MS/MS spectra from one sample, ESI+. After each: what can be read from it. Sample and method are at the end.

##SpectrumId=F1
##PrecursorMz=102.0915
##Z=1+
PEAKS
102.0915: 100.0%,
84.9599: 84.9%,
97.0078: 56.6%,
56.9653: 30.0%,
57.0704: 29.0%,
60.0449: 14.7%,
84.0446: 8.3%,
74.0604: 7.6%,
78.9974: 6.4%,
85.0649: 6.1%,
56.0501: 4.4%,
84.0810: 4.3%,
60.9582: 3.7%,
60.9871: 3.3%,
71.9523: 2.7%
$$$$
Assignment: The ion is C5H12NO+. Some main peaks are unassigned, so the spectrum may be mixed. RT 0.8 min.

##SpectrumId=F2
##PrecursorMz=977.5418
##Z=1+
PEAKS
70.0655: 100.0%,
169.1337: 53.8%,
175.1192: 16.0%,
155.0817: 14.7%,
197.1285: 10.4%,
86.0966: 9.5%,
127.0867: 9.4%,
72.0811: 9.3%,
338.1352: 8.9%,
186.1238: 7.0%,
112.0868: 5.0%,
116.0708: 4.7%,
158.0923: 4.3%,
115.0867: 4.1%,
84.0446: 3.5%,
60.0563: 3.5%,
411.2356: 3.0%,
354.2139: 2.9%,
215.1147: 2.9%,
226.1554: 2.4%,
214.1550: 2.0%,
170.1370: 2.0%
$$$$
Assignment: Ion formula probably C44H73N12O13+. RT 2.0 min.
Peak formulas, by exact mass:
- m/z 338.1352 C15H20N3O6+
- m/z 197.1285 C10H17N2O2+
- m/z 186.1238 C8H16N3O2+
- m/z 175.1192 C6H15N4O2+
- m/z 169.1337 C9H17N2O+
- m/z 158.0923 C6H12N3O2+
- m/z 155.0817 C7H11N2O2+
- m/z 127.0867 C6H11N2O+
- m/z 116.0708 C5H10NO2+
- m/z 115.0867 C5H11N2O+
- m/z 112.0868 C5H10N3+
- m/z 86.0966 C5H12N+
- m/z 72.0811 C4H10N+
- m/z 70.0655 C4H8N+

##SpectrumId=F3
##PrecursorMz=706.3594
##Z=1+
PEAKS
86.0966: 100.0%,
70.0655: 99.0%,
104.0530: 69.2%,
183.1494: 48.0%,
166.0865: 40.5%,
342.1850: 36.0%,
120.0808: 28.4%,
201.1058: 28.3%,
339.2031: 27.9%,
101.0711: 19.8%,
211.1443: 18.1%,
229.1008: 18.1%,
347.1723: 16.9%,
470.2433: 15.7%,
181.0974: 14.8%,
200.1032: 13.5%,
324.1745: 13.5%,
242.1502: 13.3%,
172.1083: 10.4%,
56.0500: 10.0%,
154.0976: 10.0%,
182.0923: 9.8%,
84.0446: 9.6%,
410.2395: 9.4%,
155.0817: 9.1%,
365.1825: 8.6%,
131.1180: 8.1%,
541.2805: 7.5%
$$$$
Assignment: [M+H]+ of C33H51N7O8S; probably CCC(C)C(NC(=O)C1CCCN1C(=O)C(N)CCSC)C(=O)NC(CCC(N)=O)C(=O)NC(C)C(=O)NC(Cc1ccccc1)C(=O)O or a near isomer. Likely class: Polypeptides. RT 2.0 min.
Candidates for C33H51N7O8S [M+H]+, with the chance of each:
- CCC(C)C(NC(=O)C1CCCN1C(=O)C(N)CCSC)C(=O)NC(CCC(N)=O)C(=O)NC(C)C(=O)NC(Cc1ccccc1)C(=O)O, p=0.73
- not listed, p=0.27
Peak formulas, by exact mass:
- m/z 470.2433 C21H36N5O5S+
- m/z 410.2395 C19H32N5O5+
- m/z 365.1825 C17H25N4O5+
- m/z 339.2031 C16H27N4O4+
- m/z 242.1502 C11H20N3O3+
- m/z 211.1443 C11H19N2O2+
- m/z 201.1058 C9H17N2OS+
- m/z 200.1032 C8H14N3O3+
- m/z 183.1494 C10H19N2O+
- m/z 182.0923 C8H12N3O2+
- m/z 181.0974 C9H13N2O2+
- m/z 172.1083 C7H14N3O2+
- m/z 155.0817 C7H11N2O2+
- m/z 154.0976 C7H12N3O+
- m/z 131.1180 C6H15N2O+
- m/z 120.0808 C8H10N+
- m/z 104.0530 C4H10NS+
- m/z 101.0711 C4H9N2O+
- m/z 86.0966 C5H12N+
- m/z 84.0446 C4H6NO+
- m/z 70.0655 C4H8N+
- m/z 56.0500 C3H6N+

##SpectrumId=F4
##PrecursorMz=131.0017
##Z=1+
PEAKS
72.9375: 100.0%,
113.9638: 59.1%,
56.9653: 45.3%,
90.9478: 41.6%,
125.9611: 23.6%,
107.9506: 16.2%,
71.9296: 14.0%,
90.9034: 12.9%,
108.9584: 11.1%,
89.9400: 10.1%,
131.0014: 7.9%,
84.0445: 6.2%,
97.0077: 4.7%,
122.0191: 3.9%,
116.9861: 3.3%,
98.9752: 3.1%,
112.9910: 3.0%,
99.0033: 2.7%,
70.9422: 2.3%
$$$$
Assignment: Reads as inorganic or metal-containing ion. RT 1.2 min.

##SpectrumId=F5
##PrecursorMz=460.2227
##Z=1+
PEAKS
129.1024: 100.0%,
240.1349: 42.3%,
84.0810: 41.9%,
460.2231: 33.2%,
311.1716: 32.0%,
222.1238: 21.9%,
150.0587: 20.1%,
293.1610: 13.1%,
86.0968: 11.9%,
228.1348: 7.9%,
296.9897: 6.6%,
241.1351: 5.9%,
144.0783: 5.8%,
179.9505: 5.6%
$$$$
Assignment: Likely formula C19H33N5O6S ([M+H]+, ion C19H34N5O6S+). RT 0.6 min.
Candidates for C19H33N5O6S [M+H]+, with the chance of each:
- CSCCC(NC(=O)C(C)NC(=O)C(CCCCN)NC(=O)C1CCC(=O)N1)C(=O)O (in silico), p=0.15
- not listed, p=0.85
Peak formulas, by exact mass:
- m/z 460.2231 C19H34N5O6S+ (precursor)
- m/z 311.1716 C14H23N4O4+
- m/z 293.1610 C14H21N4O3+
- m/z 240.1349 C11H18N3O3+
- m/z 228.1348 C10H18N3O3+
- m/z 222.1238 C11H16N3O2+
- m/z 150.0587 C5H12NO2S+
- m/z 129.1024 C6H13N2O+
- m/z 86.0968 C5H12N+
- m/z 84.0810 C5H10N+

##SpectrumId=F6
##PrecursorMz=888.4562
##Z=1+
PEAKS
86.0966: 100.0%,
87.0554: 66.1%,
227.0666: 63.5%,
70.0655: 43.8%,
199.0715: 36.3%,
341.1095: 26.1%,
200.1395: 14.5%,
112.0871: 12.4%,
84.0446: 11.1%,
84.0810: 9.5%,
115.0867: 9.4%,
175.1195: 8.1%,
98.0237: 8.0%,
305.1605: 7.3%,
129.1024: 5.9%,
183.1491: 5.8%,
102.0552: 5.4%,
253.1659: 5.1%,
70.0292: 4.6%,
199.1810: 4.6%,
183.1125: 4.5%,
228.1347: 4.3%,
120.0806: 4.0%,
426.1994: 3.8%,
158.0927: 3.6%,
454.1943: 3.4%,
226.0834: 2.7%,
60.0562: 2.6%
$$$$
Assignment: Fragments with one fitting formula: 129.1024 C6H13N2O+, 115.0867 C5H11N2O+, 112.0871 C5H10N3+, 102.0552 C4H8NO2+, 98.0237 C4H4NO2+, 87.0554 C3H7N2O+, 86.0966 C5H12N+, 84.0810 C5H10N+, 84.0446 C4H6NO+, 70.0655 C4H8N+. Formula: undetermined. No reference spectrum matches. RT 2.1 min.

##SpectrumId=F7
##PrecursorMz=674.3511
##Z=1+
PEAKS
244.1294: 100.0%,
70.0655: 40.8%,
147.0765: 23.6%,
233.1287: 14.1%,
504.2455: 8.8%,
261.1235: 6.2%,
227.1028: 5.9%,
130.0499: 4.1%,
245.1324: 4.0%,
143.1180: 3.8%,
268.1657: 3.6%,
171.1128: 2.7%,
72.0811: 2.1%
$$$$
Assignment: Tentatively CC(N)C(=O)NC(C(=O)N1CCCC1C(=O)NC(Cc1ccc(O)cc1)C(=O)N1CCCC1C(=O)NC(CCC(N)=O)C(=O)O)C(C)C or a related isomer (C32H47N7O9, [M+H]+). Likely class: Carboxylic acids and derivatives. RT 1.9 min.
Candidates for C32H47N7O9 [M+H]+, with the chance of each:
- CC(N)C(=O)NC(C(=O)N1CCCC1C(=O)NC(Cc1ccc(O)cc1)C(=O)N1CCCC1C(=O)NC(CCC(N)=O)C(=O)O)C(C)C, p=0.56
- not listed, p=0.44
Peak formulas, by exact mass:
- m/z 504.2455 C24H34N5O7+
- m/z 261.1235 C14H17N2O3+
- m/z 244.1294 C10H18N3O4+
- m/z 233.1287 C13H17N2O2+
- m/z 227.1028 C10H15N2O4+
- m/z 147.0765 C5H11N2O3+
- m/z 130.0499 C5H8NO3+
- m/z 70.0655 C4H8N+

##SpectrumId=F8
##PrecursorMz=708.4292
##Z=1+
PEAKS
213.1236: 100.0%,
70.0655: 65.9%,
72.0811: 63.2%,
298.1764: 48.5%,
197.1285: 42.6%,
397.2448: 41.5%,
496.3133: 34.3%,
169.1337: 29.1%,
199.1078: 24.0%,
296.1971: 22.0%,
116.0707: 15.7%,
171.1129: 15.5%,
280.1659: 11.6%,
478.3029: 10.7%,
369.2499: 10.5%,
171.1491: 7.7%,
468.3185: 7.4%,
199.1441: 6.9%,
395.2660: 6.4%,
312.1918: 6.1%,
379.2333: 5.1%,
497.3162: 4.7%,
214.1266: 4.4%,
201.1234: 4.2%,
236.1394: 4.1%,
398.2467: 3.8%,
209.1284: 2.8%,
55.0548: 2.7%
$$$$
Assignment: Tentatively CC(C)C(NC(=O)C(NC(=O)C1CCCN1C(=O)C(N)C(C)O)C(C)C)C(=O)NC(C(=O)N1CCCC1C(=O)N1CCCC1C(=O)O)C(C)C or a related isomer (C34H57N7O9, [M+H]+). Likely class: Polypeptides. RT 2.0 min.
Candidates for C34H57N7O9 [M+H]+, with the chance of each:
- CC(C)C(NC(=O)C(NC(=O)C1CCCN1C(=O)C(N)C(C)O)C(C)C)C(=O)NC(C(=O)N1CCCC1C(=O)N1CCCC1C(=O)O)C(C)C, p=0.54
- not listed, p=0.46
Peak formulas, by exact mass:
- m/z 496.3133 C24H42N5O6+
- m/z 395.2660 C20H35N4O4+
- m/z 312.1918 C15H26N3O4+
- m/z 298.1764 C14H24N3O4+
- m/z 296.1971 C15H26N3O3+
- m/z 280.1659 C14H22N3O3+
- m/z 236.1394 C12H18N3O2+
- m/z 213.1236 C10H17N2O3+
- m/z 201.1234 C9H17N2O3+
- m/z 199.1441 C10H19N2O2+
- m/z 199.1078 C9H15N2O3+
- m/z 197.1285 C10H17N2O2+
- m/z 171.1491 C9H19N2O+
- m/z 171.1129 C8H15N2O2+
- m/z 169.1337 C9H17N2O+
- m/z 116.0707 C5H10NO2+
- m/z 72.0811 C4H10N+
- m/z 70.0655 C4H8N+

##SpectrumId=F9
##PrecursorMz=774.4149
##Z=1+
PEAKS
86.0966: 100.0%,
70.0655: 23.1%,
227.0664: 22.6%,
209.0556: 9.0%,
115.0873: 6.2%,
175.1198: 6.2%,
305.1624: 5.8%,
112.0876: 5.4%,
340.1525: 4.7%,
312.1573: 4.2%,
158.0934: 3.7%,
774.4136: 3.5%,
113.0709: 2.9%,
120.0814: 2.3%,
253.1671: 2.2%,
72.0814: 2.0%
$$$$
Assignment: Ion formula probably C36H56N9O10+. RT 2.1 min.
Peak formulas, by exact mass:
- m/z 774.4136 C36H56N9O10+ (precursor)
- m/z 340.1525 C16H18N7O2+
- m/z 312.1573 C15H18N7O+
- m/z 227.0664 C9H11N2O5+
- m/z 209.0556 C9H9N2O4+
- m/z 175.1198 C6H15N4O2+
- m/z 115.0873 C5H11N2O+
- m/z 112.0876 C5H10N3+
- m/z 86.0966 C5H12N+
- m/z 70.0655 C4H8N+

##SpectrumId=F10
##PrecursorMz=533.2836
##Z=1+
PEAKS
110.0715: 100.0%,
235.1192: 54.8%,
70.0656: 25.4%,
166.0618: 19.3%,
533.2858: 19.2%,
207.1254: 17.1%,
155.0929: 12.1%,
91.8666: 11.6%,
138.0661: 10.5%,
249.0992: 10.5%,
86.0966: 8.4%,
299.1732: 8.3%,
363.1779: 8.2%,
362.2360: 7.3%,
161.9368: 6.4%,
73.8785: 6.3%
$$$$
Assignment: Ion formula probably C24H37N8O6+. RT 0.7 min.
Peak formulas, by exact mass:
- m/z 533.2858 C24H37N8O6+ (precursor)
- m/z 363.1779 C16H23N6O4+
- m/z 299.1732 C14H19N8+
- m/z 249.0992 C11H13N4O3+
- m/z 235.1192 C11H15N4O2+
- m/z 207.1254 C12H17NO2+•
- m/z 166.0618 C7H8N3O2+
- m/z 155.0929 C6H11N4O+
- m/z 138.0661 C6H8N3O+
- m/z 110.0715 C5H8N3+
- m/z 86.0966 C5H12N+
- m/z 70.0656 C4H8N+

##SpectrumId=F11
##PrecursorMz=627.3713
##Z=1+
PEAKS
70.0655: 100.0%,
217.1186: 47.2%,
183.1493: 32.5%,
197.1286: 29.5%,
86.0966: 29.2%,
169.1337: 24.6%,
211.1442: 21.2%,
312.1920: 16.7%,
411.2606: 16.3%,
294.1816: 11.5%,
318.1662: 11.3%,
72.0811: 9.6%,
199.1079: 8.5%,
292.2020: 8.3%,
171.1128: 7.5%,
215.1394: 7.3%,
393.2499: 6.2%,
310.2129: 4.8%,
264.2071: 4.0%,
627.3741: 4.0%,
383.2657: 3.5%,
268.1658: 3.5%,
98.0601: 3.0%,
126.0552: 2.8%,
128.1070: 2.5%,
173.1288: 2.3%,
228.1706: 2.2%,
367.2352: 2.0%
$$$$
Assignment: Tentatively CCC(C)C(NC(=O)C1CCCN1C(=O)C(N)C(C)C)C(=O)NC(C(=O)N1CCCC1C(=O)NC(C(=O)O)C(C)O)C(C)O or a related isomer (C29H50N6O9, [M+H]+). Likely class: Polypeptides. RT 1.9 min.
Candidates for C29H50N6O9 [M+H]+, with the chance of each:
- CCC(C)C(NC(=O)C1CCCN1C(=O)C(N)C(C)C)C(=O)NC(C(=O)N1CCCC1C(=O)NC(C(=O)O)C(C)O)C(C)O, p=0.12
- CC(C)CC(NC(=O)C1CCCN1C(=O)C(N)C(C)C)C(=O)NC(C(=O)N1CCCC1C(=O)NC(C(=O)O)C(C)O)C(C)O (in silico), p=0.03
- not listed, p=0.85
Peak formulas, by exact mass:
- m/z 627.3741 C29H51N6O9+ (precursor)
- m/z 318.1662 C13H24N3O6+
- m/z 312.1920 C15H26N3O4+
- m/z 310.2129 C16H28N3O3+
- m/z 294.1816 C15H24N3O3+
- m/z 292.2020 C16H26N3O2+
- m/z 217.1186 C9H17N2O4+
- m/z 215.1394 C10H19N2O3+
- m/z 211.1442 C11H19N2O2+
- m/z 199.1079 C9H15N2O3+
- m/z 197.1286 C10H17N2O2+
- m/z 183.1493 C10H19N2O+
- m/z 171.1128 C8H15N2O2+
- m/z 169.1337 C9H17N2O+
- m/z 86.0966 C5H12N+
- m/z 72.0811 C4H10N+
- m/z 70.0655 C4H8N+

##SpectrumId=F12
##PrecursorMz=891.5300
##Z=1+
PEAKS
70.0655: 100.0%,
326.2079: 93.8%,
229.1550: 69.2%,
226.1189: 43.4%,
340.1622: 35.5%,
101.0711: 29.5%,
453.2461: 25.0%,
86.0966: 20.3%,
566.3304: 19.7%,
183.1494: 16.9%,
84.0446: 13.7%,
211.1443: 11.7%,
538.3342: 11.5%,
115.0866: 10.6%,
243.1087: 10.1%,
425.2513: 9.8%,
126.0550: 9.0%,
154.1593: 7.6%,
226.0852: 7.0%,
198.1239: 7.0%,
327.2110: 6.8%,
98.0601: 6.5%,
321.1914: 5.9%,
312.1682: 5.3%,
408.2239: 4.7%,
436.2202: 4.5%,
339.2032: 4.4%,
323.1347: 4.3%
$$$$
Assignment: Tentatively CCC(C)C(NC(=O)C(CC(N)=O)NC(=O)C(CCC(N)=O)NC(=O)C1CCCN1C(=O)C(N)CC(C)C)C(=O)N1CCCC1C(=O)N1CCCC1C(=O)NC(CC(C)C)C(=O)O or a related isomer (C42H70N10O11, [M+H]+). RT 2.0 min.
Candidates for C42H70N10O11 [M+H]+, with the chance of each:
- CCC(C)C(NC(=O)C(CC(N)=O)NC(=O)C(CCC(N)=O)NC(=O)C1CCCN1C(=O)C(N)CC(C)C)C(=O)N1CCCC1C(=O)N1CCCC1C(=O)NC(CC(C)C)C(=O)O, p=0.35
- not listed, p=0.65
Peak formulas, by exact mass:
- m/z 326.2079 C16H28N3O4+
- m/z 312.1682 C14H18N9+
- m/z 243.1087 C9H15N4O4+
- m/z 229.1550 C11H21N2O3+
- m/z 226.1189 C10H16N3O3+
- m/z 211.1443 C11H19N2O2+
- m/z 198.1239 C9H16N3O2+
- m/z 183.1494 C10H19N2O+
- m/z 154.1593 C10H20N+
- m/z 126.0550 C6H8NO2+
- m/z 115.0866 C5H11N2O+
- m/z 101.0711 C4H9N2O+
- m/z 98.0601 C5H8NO+
- m/z 86.0966 C5H12N+
- m/z 84.0446 C4H6NO+
- m/z 70.0655 C4H8N+

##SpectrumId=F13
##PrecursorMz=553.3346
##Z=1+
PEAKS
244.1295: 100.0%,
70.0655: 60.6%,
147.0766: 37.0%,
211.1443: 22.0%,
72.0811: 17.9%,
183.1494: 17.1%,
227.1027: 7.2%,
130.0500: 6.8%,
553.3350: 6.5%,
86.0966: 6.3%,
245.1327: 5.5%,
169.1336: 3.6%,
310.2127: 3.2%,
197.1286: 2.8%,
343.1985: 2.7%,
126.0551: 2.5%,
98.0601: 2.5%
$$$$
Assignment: Tentatively CC(C)CC(N)C(=O)N1CCCC1C(=O)NC(C(=O)N1CCCC1C(=O)NC(CCC(N)=O)C(=O)O)C(C)C or a related isomer (C26H44N6O7, [M+H]+). RT 1.9 min.
Candidates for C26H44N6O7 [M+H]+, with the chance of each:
- CC(C)CC(N)C(=O)N1CCCC1C(=O)NC(C(=O)N1CCCC1C(=O)NC(CCC(N)=O)C(=O)O)C(C)C, p=0.55
- not listed, p=0.45
Peak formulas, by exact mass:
- m/z 553.3350 C26H45N6O7+ (precursor)
- m/z 244.1295 C10H18N3O4+
- m/z 227.1027 C10H15N2O4+
- m/z 211.1443 C11H19N2O2+
- m/z 183.1494 C10H19N2O+
- m/z 147.0766 C5H11N2O3+
- m/z 130.0500 C5H8NO3+
- m/z 86.0966 C5H12N+
- m/z 72.0811 C4H10N+
- m/z 70.0655 C4H8N+

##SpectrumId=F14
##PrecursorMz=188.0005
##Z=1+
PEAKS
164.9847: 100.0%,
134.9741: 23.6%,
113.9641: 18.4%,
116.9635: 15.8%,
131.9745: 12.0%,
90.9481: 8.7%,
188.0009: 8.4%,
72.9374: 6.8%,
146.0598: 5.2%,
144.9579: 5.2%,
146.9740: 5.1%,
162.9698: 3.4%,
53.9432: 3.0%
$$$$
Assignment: Reads as inorganic or metal-containing ion. RT 1.2 min.

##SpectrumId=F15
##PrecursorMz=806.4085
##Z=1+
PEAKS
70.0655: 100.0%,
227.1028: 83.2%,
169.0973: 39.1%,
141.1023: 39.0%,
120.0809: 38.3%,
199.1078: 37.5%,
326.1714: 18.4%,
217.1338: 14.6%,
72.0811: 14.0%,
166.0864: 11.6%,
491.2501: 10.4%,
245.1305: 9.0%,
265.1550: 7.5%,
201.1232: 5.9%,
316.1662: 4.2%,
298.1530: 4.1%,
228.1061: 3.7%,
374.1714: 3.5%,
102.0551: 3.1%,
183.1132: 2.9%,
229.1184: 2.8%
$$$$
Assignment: Tentatively CC(N)C(=O)N1CCCC1C(=O)NC(Cc1ccccc1)C(=O)N1CCCC1C(=O)NC(CCC(=O)O)C(=O)NC(C(=O)NC(Cc1ccccc1)C(=O)O)C(C)C or a related isomer (C41H55N7O10, [M+H]+). Likely class: Carboxylic acids and derivatives. RT 2.1 min.
Candidates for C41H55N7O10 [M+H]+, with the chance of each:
- CC(N)C(=O)N1CCCC1C(=O)NC(Cc1ccccc1)C(=O)N1CCCC1C(=O)NC(CCC(=O)O)C(=O)NC(C(=O)NC(Cc1ccccc1)C(=O)O)C(C)C, p=0.69
- not listed, p=0.31
Peak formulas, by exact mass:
- m/z 491.2501 C24H35N4O7+
- m/z 326.1714 C15H24N3O5+
- m/z 316.1662 C17H22N3O3+
- m/z 265.1550 C14H21N2O3+
- m/z 227.1028 C10H15N2O4+
- m/z 217.1338 C13H17N2O+
- m/z 201.1232 C9H17N2O3+
- m/z 199.1078 C9H15N2O3+
- m/z 169.0973 C8H13N2O2+
- m/z 166.0864 C9H12NO2+
- m/z 141.1023 C7H13N2O+
- m/z 120.0809 C8H10N+
- m/z 72.0811 C4H10N+
- m/z 70.0655 C4H8N+

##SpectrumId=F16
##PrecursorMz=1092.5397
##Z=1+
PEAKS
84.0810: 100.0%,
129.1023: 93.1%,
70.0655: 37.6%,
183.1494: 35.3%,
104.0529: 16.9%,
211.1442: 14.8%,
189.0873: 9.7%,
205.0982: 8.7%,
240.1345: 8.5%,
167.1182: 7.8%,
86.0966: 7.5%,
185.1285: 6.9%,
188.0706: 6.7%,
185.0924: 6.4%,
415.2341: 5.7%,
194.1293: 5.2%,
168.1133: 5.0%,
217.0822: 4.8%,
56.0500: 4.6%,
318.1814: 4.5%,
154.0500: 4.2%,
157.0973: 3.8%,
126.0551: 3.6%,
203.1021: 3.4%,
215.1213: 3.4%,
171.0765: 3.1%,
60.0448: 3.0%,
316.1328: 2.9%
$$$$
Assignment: Ion formula probably C49H78N11O15S+. RT 2.0 min.
Peak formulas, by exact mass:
- m/z 194.1293 C10H16N3O+
- m/z 189.0873 C7H13N2O4+
- m/z 185.1285 C9H17N2O2+
- m/z 183.1494 C10H19N2O+
- m/z 168.1133 C8H14N3O+
- m/z 167.1182 C9H15N2O+
- m/z 154.0500 C7H8NO3+
- m/z 129.1023 C6H13N2O+
- m/z 104.0529 C4H10NS+
- m/z 86.0966 C5H12N+
- m/z 84.0810 C5H10N+
- m/z 70.0655 C4H8N+
- m/z 56.0500 C3H6N+

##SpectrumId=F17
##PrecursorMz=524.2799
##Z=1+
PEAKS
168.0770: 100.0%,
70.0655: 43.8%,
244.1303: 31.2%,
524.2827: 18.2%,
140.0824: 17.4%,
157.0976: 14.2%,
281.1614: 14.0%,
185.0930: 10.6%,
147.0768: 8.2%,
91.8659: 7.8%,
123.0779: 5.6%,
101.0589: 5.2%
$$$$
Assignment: Fragments with one fitting formula: 168.0770 C7H10N3O2+, 157.0976 C7H13N2O2+, 147.0768 C5H11N2O3+, 140.0824 C6H10N3O+, 70.0655 C4H8N+. Formula: undetermined. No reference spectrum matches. RT 1.8 min.

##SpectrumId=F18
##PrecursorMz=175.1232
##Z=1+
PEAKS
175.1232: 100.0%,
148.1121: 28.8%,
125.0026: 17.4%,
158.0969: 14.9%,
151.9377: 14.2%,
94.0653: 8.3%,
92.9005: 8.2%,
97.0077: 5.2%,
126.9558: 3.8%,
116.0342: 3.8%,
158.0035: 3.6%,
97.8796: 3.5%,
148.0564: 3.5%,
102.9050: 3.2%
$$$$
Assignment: Ion formula probably C11H15N2+. This spectrum alone may not be enough to confirm it. RT 0.7 min.

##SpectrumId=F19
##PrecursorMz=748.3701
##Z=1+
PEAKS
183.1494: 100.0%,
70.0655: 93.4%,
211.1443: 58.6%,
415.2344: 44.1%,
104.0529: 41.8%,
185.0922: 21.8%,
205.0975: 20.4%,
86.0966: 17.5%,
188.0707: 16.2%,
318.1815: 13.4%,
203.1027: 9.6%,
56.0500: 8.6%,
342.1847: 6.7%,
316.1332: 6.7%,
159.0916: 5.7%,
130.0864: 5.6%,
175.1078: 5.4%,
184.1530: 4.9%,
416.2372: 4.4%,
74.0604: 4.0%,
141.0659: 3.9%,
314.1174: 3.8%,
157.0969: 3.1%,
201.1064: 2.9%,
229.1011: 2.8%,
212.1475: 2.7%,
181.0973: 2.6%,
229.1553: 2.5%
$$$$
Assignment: Tentatively CSCCC(NC(=O)C(NC(=O)C(N)C(C)O)C(C)O)C(=O)N1CCCC1C(=O)NC(CC(C)C)C(=O)NC(Cc1c[nH]c2ccccc12)C(=O)O or a related isomer (C35H53N7O9S, [M+H]+). Likely class: Carboxylic acids and derivatives. RT 2.1 min.
Candidates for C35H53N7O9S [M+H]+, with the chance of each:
- CSCCC(NC(=O)C(NC(=O)C(N)C(C)O)C(C)O)C(=O)N1CCCC1C(=O)NC(CC(C)C)C(=O)NC(Cc1c[nH]c2ccccc12)C(=O)O, p=0.33
- not listed, p=0.67
Peak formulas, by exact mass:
- m/z 318.1815 C17H24N3O3+
- m/z 211.1443 C11H19N2O2+
- m/z 205.0975 C11H13N2O2+
- m/z 203.1027 C8H15N2O4+
- m/z 185.0922 C8H13N2O3+
- m/z 183.1494 C10H19N2O+
- m/z 175.1078 C7H15N2O3+
- m/z 159.0916 C10H11N2+
- m/z 130.0864 C6H12NO2+
- m/z 104.0529 C4H10NS+
- m/z 86.0966 C5H12N+
- m/z 70.0655 C4H8N+
- m/z 56.0500 C3H6N+

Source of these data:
Source given for the study: Bacteria
Mass spectrometer: Q Exactive
Preparation in this study: Methanol extraction of cultures; C18 reversed-phase UHPLC, Thermo Q Exactive, positive polarity data-dependent LC-MS/MS.
Strain: JB232
Dataset: Cheese culture extracts 20190516
Repository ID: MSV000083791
